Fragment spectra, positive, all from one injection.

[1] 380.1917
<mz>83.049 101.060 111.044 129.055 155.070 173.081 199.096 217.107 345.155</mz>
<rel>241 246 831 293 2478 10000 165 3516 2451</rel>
<label>"" "" "C6H7O2+" "" "C8H11O3+" "C8H13O4+ (piece *CCOC(=O)CCCCC(=O)O)" "" "C10H17O5+ (piece *CCOCCOC(=O)CCCCC(=O)O)" "C16H25O8+ (H2O + NH3 lost)"</label>
Call: [M+NH4]+ of C16H26O9, probably O=C(O)CCCCC(=O)OCCOCCOC(=O)CCCCC(=O)O. Class: Carboxylic acids and derivatives. Estimated probability 0.79. tR 5.7 min.
Chance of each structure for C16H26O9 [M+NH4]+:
  O=C(O)CCCCC(=O)OCCOCCOC(=O)CCCCC(=O)O 79%
  not listed 21%

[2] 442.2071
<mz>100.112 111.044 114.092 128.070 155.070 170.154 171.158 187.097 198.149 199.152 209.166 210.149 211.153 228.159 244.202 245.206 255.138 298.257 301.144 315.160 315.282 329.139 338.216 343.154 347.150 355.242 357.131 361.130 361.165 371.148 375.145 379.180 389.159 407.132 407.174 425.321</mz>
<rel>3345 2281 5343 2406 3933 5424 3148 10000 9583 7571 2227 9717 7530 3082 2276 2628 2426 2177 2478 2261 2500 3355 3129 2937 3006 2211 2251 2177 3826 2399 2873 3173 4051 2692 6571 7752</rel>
<label>"" "C6H7O2+" "" "" "C8H11O3+" "C10H20NO+" "" "C9H15O4+" "C11H20NO2+" "" "" "C12H20NO2+" "" "C12H22NO3+" "" "" "" "" "C18H21O4+ (C3H11NO5 lost)" "C19H23O4+ (C2H9NO5 lost)" "" "C19H21O5+ (C2H11NO4 lost)" "" "C20H23O5+ (CH9NO4 lost)" "C19H23O6+ (C2H9NO3 lost)" "" "" "C19H21O7+ (C2H11NO2 lost)" "C20H25O6+ (CH7NO3 lost)" "" "C20H23O7+ (CH9NO2 lost)" "" "C21H25O7+ (2 H2O + NH3 lost)" "" "" ""</label>
Call: Ion formula C21H32NO9+; adduct and structure open. A better scan would help confirm this. Estimated probability 0.96. tR 5.9 min.

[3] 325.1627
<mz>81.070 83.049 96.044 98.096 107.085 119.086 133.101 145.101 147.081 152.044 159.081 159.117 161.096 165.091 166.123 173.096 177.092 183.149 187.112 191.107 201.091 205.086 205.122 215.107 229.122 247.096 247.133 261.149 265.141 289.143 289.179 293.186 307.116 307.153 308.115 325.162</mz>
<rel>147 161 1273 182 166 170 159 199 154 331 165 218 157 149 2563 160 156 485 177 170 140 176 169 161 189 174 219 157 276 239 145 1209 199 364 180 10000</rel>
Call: Best ion formula, uncertain: C15H26NaO6+. The call may need more than this one scan. tR 6.0 min.

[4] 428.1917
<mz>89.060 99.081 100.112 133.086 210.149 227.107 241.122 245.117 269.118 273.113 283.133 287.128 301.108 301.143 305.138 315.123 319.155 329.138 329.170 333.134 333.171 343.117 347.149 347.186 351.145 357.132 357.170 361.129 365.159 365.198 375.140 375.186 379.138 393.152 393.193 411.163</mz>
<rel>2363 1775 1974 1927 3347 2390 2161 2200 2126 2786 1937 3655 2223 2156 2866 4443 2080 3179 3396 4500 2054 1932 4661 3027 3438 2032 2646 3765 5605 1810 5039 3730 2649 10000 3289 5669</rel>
<label>"C4H9O2+" "C6H11O+" "" "C6H13O3+" "C12H20NO2+" "C15H15O2+" "" "C15H17O3+ (C5H13NO6 lost)" "C17H17O3+ (C3H13NO6 lost)" "" "C18H19O3+ (C2H11NO6 lost)" "C17H19O4+ (C3H11NO5 lost)" "C17H17O5+ (C3H13NO4 lost)" "C18H21O4+ (C2H9NO5 lost)" "C17H21O5+ (C3H9NO4 lost)" "C18H19O5+ (C2H11NO4 lost)" "C18H23O5+ (C2H7NO4 lost)" "C19H21O5+ (CH9NO4 lost)" "" "C18H21O6+ (C2H9NO3 lost)" "C19H25O5+ (CH5NO4 lost)" "C19H19O6+ (CH11NO3 lost)" "C19H23O6+ (CH7NO3 lost)" "" "C18H23O7+ (C2H7NO2 lost)" "" "" "C19H21O7+ (CH9NO2 lost)" "C19H25O7+ (CH5NO2 lost)" "" "" "" "C19H23O8+ (CH7NO lost)" "" "" ""</label>
Call: Ion formula C20H30NO9+; adduct and structure open. Estimated probability 1.00. tR 5.9 min.

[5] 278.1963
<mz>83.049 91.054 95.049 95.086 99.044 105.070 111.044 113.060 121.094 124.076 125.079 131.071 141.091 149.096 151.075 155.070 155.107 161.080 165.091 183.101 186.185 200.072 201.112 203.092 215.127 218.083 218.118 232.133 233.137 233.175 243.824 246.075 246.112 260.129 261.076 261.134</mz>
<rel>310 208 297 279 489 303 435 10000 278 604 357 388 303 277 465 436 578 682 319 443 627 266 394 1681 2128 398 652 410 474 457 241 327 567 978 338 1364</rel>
<label>"" "" "" "" "C5H7O2+ (C8H21NO3 lost)" "" "C6H7O2+ (C7H21NO3 lost)" "C6H9O2+ (C7H19NO3 lost)" "" "" "" "" "" "" "C9H11O2+ (C4H17NO3 lost)" "" "" "C7H13O4+ (C6H15NO lost)" "" "C10H15O3+ (C3H13NO2 lost)" "C11H24NO+ (C2H4O4 lost)" "" "" "" "" "" "" "" "" "C12H25O4+ (CH3NO lost)" "" "" "" "" "" ""</label>
Call: Likely formula C13H24O5 ([M+NH4]+, ion C13H28NO5+). A better scan would help confirm this. Estimated probability 0.90. tR 5.8 min.

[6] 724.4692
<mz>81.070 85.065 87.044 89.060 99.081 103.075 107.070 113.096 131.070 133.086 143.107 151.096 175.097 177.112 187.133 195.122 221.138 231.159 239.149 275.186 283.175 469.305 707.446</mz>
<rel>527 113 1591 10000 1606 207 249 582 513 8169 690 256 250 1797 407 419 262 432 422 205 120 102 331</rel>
<label>"C6H9+" "" "C4H7O2+" "C4H9O2+" "C6H11O+" "" "" "C7H13O+" "C6H11O3+" "C6H13O3+" "C8H15O2+" "" "" "C8H17O4+" "C10H19O3+" "C8H19O5+" "" "C12H23O4+" "C10H23O6+" "" "" "" ""</label>
Call: Best ion formula, uncertain: C32H70NO16+. Estimated probability 0.59. tR 5.8 min.
Chance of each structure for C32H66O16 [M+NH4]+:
  OCCOCCOCCOCCOCCOCCOCCOCCCCOCCOCCOCCOCCOCCOCCOCCO (in silico) 11%
  CCOCCOCCOCCOCCOCCOCCOCCOCCOCCOCCOCCOCCOCCOCCOCCO 4%
  not listed 85%

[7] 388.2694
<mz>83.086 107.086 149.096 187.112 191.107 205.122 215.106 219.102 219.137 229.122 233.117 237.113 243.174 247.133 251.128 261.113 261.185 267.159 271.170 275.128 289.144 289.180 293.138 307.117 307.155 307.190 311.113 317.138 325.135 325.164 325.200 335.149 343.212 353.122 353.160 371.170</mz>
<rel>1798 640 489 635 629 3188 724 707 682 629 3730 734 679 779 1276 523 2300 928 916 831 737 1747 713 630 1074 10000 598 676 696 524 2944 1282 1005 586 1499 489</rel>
<label>"C6H11+" "C8H11+" "C10H13O+" "C13H15O+" "C12H15O2+ (C8H23NO4 lost)" "C13H17O2+ (C7H21NO4 lost)" "" "" "" "" "" "" "C17H23O+ (C3H15NO5 lost)" "" "" "" "C17H25O2+ (C3H13NO4 lost)" "" "C18H23O2+ (C2H15NO4 lost)" "" "" "C18H25O3+ (C2H13NO3 lost)" "" "" "" "C18H27O4+ (C2H11NO2 lost)" "" "" "" "" "C18H29O5+ (C2H9NO lost)" "" "C18H31O6+ (C2H7N lost)" "" "" ""</label>
Call: Likely formula C20H34O6 ([M+NH4]+, ion C20H38NO6+). Estimated probability 0.73. tR 5.8 min.

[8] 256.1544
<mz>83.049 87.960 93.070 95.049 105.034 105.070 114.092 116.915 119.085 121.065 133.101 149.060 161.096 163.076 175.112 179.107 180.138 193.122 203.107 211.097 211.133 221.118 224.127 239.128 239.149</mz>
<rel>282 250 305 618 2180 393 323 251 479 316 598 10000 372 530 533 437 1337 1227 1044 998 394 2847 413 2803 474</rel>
<label>"" "" "" "C6H7O+ (C7H15NO3 lost)" "C7H5O+ (C6H17NO3 lost)" "" "" "" "C9H11+ (C4H11NO4 lost)" "" "C10H13+ (C3H9NO4 lost)" "" "" "C10H11O2+ (C3H11NO2 lost)" "C12H15O+ (CH7NO3 lost)" "C11H15O2+ (C2H7NO2 lost)" "C11H18NO+ (C2H4O3 lost)" "C12H17O2+ (CH5NO2 lost)" "C13H15O2+ (2 H2O + NH3 lost)" "C11H15O4+ (C2H7N lost)" "" "C13H17O3+ (H2O + NH3 lost)" "" "C13H19O4+ (NH3 lost)" ""</label>
Call: Likely formula C13H18O4 ([M+NH4]+, ion C13H22NO4+). Class: Benzene and substituted derivatives. Estimated probability 0.96. tR 5.8 min.
Chance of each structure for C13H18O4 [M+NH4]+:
  2-(2-ethoxyethoxy)ethyl benzoate, CCOCCOCCOC(=O)c1ccccc1 32%
  not listed 68%

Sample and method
Source given for the study: environmental samples
Mass spectrometer: Q Exactive
Study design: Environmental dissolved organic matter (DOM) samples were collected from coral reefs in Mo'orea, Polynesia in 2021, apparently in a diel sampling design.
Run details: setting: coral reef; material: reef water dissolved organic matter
Study: Moorea2021 Diel PearlJam Recharge
MassIVE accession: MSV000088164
